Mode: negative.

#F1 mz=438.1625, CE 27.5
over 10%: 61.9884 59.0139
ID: Candidate ion formulas, none certain: C17H28NO12-, score 0.62. Small ions: 59.0139 C2H3O2-.

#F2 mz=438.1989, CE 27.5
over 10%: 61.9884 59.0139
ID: Candidate ion formulas, none certain: C18H32NO11-, score 0.58. Small ions: 59.0139 C2H3O2-.

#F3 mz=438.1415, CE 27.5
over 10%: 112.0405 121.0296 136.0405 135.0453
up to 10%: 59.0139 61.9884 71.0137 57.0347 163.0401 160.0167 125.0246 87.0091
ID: Candidate ion formulas, none certain: C20H24NO10-, score 0.45. Small ions: 112.0405 C5H6NO2-, 59.0139 C2H3O2-.

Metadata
Source given for the study: Prunus persica
Instrument: Q Exactive
Data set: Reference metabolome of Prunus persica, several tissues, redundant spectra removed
